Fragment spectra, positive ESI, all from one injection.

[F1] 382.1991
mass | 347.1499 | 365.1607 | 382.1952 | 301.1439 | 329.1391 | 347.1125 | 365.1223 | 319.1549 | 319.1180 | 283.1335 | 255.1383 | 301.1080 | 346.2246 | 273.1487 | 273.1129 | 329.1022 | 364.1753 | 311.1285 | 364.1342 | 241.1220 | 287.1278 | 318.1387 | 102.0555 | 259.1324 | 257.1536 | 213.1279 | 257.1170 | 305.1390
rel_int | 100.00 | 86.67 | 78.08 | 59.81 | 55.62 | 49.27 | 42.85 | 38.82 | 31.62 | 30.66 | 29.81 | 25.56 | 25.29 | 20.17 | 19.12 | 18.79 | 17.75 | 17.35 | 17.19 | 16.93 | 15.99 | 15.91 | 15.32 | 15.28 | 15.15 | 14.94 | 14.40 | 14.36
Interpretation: Reads as metal adduct ion. tR 296 s.

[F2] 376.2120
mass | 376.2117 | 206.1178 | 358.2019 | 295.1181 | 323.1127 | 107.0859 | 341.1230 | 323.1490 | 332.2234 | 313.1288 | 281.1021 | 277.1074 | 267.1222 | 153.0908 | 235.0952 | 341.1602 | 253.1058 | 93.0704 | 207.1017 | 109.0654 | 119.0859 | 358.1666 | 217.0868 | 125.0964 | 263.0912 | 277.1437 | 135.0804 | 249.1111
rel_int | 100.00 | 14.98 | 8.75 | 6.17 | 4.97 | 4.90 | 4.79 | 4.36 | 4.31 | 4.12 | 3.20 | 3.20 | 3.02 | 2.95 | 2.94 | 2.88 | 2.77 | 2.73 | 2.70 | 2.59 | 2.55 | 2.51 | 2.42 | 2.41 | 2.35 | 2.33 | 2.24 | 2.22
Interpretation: C21H30NO5+; most likely C21H29NO5 as [M+H]+. No structure assigned. This scan alone may not settle the call. tR 301 s.

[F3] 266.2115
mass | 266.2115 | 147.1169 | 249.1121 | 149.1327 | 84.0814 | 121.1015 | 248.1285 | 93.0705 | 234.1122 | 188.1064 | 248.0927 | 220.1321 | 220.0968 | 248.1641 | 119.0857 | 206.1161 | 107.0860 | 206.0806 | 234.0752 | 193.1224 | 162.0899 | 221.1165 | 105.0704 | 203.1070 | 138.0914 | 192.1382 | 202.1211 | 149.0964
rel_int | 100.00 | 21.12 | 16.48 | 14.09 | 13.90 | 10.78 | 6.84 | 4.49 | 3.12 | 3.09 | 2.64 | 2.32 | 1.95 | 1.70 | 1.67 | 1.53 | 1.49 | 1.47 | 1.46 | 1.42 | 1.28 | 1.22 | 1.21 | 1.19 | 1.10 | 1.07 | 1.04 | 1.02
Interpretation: Ion formula probably C16H28NO2+. tR 302 s.

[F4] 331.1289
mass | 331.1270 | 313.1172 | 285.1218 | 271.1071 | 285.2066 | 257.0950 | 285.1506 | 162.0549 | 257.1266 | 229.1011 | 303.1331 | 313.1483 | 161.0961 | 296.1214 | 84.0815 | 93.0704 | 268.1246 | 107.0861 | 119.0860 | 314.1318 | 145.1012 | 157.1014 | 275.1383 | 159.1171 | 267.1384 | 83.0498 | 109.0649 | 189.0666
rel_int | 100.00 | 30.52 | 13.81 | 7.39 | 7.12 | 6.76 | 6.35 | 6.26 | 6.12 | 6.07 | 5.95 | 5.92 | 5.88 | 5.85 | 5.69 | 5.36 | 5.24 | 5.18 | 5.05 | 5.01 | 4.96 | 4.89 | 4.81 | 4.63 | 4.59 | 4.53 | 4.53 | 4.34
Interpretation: By mass alone: 161.0961 C11H13O+, 159.1171 C12H15+, 157.1014 C12H13+, 119.0860 C9H11+, 107.0861 C8H11+, 93.0704 C7H9+, 84.0815 C5H10N+, 83.0498 C5H7O+. Possible markers: 84.0815 (lysine or pipecolate immonium). tR 307 s.

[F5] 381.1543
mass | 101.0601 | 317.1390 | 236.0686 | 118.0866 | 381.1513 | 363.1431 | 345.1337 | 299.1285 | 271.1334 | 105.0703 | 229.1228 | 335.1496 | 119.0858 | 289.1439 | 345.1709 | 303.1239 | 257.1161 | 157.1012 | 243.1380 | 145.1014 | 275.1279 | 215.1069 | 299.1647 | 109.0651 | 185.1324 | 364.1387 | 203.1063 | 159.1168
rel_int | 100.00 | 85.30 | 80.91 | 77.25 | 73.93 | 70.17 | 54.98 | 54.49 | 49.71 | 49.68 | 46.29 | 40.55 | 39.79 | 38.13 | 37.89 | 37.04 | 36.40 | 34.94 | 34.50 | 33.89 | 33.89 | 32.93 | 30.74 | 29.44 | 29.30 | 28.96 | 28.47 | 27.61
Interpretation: Precursor loses 2 H2O to 345.1337, CH2O2 to 335.1496, CH2O2 + H2O to 317.1390. By mass alone: 159.1168 C12H15+, 157.1012 C12H13+, 119.0858 C9H11+, 118.0866 C5H12NO2+, 109.0651 C7H9O+, 105.0703 C8H9+, 101.0601 C5H9O2+. tR 316 s.

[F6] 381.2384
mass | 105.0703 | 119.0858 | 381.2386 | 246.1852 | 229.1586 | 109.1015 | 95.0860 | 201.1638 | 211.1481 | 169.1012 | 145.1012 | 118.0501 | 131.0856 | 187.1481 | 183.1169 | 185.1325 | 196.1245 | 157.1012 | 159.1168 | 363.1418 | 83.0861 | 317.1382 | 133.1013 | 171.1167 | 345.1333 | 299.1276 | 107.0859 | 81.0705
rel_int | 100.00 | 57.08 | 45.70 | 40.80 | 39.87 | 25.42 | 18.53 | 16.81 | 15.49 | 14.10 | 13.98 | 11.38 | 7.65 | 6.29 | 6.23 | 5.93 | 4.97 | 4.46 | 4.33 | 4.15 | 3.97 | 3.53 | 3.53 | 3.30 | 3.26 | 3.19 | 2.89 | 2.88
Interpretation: Ranked ion formulas (unconfirmed): C20H33N2O5+ 0.78. Top candidate: [M+H]+ of C20H32N2O5. Under C20H33N2O5+: main product ions: 119.0858 C9H11+, 105.0703 C8H9+. tR 320 s.

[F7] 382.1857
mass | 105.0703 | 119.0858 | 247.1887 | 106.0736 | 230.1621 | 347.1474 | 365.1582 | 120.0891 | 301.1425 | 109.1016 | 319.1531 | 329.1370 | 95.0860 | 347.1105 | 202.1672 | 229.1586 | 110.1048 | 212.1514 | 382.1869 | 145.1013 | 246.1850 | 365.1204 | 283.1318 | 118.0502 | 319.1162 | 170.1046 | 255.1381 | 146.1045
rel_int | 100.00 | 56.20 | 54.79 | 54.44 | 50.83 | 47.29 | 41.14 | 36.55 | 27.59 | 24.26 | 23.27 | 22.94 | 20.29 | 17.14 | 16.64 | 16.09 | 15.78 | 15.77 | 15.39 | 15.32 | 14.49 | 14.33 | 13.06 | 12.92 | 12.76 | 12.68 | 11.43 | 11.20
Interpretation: The ion is C19H28NO7+. This scan alone may not settle the call. tR 321 s.

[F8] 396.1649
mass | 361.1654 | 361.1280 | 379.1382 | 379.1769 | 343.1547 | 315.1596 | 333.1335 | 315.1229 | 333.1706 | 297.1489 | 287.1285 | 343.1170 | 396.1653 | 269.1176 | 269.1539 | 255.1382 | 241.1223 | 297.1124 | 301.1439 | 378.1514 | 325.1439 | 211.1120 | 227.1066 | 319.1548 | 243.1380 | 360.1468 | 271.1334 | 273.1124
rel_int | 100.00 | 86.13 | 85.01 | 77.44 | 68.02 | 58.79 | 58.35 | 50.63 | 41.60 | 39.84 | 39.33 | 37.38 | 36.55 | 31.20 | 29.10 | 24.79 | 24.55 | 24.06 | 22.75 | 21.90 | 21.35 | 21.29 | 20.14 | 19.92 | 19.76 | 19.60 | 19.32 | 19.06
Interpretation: Fragment formulas: 361.1280 C19H21O7+, 333.1335 C18H21O6+, 315.1229 C18H19O5+, 287.1285 C17H19O4+, 269.1539 C18H21O2+, 269.1176 C17H17O3+. C19H26NO8+; most likely C19H22O8 as [M+NH4]+. No structure assigned. tR 321 s.

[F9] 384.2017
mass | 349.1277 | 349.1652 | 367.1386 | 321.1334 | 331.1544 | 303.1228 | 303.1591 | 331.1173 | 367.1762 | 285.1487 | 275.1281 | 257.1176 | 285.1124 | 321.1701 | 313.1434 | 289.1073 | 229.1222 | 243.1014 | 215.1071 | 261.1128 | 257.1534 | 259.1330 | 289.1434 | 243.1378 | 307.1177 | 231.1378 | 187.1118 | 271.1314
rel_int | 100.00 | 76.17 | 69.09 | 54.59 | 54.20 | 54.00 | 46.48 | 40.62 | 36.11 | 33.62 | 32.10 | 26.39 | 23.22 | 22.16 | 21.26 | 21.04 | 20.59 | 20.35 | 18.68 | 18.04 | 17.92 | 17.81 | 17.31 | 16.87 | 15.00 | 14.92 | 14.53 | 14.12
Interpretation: C19H30NO7+; most likely C19H26O7 as [M+NH4]+. No structure assigned. tR 322 s.

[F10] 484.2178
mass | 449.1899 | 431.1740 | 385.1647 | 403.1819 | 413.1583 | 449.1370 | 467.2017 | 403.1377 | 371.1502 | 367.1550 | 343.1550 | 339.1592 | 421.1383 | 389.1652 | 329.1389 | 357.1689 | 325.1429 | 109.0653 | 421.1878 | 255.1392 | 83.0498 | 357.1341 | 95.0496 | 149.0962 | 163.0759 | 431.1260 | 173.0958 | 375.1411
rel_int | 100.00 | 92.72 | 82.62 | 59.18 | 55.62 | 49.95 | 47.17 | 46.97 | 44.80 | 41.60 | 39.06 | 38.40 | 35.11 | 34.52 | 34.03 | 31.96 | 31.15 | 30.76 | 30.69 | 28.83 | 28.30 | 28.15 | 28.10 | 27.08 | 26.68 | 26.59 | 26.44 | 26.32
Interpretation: Fragments: 385.1647 C22H25O6+, 371.1502 C21H23O6+. C23H34NO10+; most likely C23H30O10 as [M+NH4]+. No structure assigned. tR 323 s.

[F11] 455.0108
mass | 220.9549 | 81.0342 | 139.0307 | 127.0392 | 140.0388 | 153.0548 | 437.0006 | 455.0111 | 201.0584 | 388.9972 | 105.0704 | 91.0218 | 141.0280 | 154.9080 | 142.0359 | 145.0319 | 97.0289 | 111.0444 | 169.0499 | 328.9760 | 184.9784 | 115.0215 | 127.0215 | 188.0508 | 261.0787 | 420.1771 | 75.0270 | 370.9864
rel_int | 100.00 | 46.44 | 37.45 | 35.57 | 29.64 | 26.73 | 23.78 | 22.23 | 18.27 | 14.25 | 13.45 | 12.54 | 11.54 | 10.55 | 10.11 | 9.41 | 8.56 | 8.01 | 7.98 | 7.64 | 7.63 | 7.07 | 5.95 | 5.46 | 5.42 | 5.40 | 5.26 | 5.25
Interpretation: Precursor loses H2O to 437.0006. By mass alone: 169.0499 C8H9O4+, 153.0548 C8H9O3+, 127.0392 C6H7O3+, 111.0444 C6H7O2+, 105.0704 C8H9+, 97.0289 C5H5O2+, 81.0342 C5H5O+. tR 324 s.

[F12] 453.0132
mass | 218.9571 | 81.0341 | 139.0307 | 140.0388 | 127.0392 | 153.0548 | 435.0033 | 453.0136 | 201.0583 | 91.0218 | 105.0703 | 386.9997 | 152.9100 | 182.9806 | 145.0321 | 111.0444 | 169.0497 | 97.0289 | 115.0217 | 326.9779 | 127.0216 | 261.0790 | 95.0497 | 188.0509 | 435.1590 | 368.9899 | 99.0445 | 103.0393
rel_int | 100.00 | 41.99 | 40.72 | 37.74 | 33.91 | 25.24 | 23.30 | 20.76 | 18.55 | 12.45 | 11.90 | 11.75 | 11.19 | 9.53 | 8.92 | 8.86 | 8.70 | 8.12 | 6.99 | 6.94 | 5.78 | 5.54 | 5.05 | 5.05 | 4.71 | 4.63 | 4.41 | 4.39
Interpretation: Precursor loses H2O to 435.0033. By mass alone: 153.0548 C8H9O3+, 127.0392 C6H7O3+, 111.0444 C6H7O2+, 105.0703 C8H9+, 97.0289 C5H5O2+, 95.0497 C6H7O+, 81.0341 C5H5O+. tR 324 s.

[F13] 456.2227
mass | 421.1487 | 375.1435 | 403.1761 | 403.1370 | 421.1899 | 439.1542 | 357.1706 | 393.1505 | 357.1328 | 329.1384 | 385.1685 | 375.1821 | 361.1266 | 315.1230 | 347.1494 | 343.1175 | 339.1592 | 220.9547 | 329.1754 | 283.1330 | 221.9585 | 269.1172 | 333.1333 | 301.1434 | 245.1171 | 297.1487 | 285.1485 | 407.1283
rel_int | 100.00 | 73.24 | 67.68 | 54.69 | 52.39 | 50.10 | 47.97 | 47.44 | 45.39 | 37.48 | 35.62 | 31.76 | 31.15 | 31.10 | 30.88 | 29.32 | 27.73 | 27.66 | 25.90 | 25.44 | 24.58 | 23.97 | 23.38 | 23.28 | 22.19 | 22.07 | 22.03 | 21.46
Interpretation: C22H34NO9+; most likely C22H30O9 as [M+NH4]+. No structure assigned. tR 326 s.

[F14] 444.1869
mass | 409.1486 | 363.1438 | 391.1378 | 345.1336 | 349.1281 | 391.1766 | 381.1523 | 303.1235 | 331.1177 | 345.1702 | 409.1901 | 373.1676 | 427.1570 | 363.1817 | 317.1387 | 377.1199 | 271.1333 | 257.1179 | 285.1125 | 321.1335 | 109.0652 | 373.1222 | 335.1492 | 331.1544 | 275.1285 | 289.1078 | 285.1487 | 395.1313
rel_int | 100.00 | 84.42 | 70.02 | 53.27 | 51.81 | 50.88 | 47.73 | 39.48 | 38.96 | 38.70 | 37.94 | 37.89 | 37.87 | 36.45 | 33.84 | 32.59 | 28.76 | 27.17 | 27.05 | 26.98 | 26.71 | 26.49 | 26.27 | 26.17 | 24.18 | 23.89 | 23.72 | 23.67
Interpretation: C20H30NO10+; most likely C20H26O10 as [M+NH4]+. No structure assigned. tR 328 s.

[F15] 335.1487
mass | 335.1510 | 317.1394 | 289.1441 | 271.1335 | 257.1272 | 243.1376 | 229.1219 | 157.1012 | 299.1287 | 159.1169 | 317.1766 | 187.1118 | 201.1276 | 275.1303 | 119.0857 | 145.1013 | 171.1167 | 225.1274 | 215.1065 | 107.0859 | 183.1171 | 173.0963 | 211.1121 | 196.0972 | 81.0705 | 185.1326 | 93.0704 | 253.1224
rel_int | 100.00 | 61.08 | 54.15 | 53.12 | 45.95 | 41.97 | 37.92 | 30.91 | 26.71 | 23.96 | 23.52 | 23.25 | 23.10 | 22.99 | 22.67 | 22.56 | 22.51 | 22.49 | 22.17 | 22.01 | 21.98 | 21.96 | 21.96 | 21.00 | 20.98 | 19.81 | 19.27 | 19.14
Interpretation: C18H23O6+; most likely C18H22O6 as [M+H]+. No structure assigned. tR 329 s.

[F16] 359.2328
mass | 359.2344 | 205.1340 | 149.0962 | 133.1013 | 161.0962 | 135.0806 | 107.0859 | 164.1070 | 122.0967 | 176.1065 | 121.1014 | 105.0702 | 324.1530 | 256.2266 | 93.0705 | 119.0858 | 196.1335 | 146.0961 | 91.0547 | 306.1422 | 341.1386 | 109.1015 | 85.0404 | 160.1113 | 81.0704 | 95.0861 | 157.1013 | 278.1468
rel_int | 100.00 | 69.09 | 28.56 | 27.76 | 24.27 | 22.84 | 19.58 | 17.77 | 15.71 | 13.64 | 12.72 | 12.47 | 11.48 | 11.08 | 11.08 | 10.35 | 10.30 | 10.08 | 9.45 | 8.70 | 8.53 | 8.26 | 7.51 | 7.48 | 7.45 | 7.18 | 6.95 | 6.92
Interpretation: Fragment formulas: 205.1340 C12H17N2O+, 164.1070 C10H14NO+, 161.0962 C11H13O+, 149.0962 C10H13O+, 135.0806 C9H11O+, 107.0859 C8H11+. C21H31N2O3+; most likely C21H30N2O3 as [M+H]+. No structure assigned. tR 332 s.

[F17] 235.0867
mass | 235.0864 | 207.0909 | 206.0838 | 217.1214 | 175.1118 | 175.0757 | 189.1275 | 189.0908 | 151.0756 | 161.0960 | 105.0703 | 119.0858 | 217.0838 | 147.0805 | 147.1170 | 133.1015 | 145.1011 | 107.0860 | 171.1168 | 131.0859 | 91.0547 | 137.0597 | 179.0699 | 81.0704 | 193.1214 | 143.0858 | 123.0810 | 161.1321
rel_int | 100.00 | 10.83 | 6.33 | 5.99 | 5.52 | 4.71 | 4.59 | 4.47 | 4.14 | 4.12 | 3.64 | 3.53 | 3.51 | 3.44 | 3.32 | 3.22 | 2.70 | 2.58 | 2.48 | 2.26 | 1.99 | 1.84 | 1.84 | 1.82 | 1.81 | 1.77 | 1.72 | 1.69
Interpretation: C15H11N2O+; most likely C15H10N2O as [M+H]+. No structure assigned. tR 334 s.

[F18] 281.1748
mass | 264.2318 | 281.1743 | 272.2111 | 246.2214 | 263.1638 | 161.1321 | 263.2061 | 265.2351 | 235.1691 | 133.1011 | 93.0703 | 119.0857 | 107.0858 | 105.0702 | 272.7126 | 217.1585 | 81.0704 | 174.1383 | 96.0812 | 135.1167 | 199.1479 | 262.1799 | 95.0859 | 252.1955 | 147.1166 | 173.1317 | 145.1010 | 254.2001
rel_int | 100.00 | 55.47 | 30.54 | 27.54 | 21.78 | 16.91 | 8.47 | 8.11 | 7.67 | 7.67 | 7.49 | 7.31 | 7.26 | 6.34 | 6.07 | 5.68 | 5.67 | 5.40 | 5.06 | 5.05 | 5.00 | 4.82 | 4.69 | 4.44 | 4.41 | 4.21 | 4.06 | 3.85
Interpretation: Fragment formulas: 235.1691 C15H23O2+, 161.1321 C12H17+, 119.0857 C9H11+, 107.0858 C8H11+, 105.0702 C8H9+, 93.0703 C7H9+. C16H25O4+; most likely C16H24O4 as [M+H]+. No structure assigned. Some main peaks are unassigned, so the spectrum may be mixed. tR 337 s.

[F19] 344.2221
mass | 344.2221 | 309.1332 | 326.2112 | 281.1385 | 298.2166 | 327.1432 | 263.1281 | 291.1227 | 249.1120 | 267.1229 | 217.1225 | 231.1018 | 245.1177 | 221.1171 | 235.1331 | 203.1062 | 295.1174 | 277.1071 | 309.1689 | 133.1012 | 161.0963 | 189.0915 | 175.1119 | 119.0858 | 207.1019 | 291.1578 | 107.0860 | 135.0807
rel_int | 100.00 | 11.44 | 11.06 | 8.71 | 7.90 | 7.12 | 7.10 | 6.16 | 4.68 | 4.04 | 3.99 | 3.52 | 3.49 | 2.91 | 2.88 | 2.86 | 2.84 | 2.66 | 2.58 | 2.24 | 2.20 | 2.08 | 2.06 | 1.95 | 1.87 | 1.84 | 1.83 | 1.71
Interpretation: Main product ions: 326.2112 C21H28NO2+, 298.2166 C20H28NO+, 245.1177 C15H17O3+, 231.1018 C14H15O3+, 221.1171 C13H17O3+, 217.1225 C14H17O2+. C21H30NO3+; most likely C21H29NO3 as [M+H]+. No structure assigned. tR 341 s.

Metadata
Source given for the study: environmental samples
MS platform: Q Exactive
Preparation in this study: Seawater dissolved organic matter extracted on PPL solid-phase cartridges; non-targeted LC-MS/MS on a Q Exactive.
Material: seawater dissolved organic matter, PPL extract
Extract: PPL solid-phase extraction
Setting: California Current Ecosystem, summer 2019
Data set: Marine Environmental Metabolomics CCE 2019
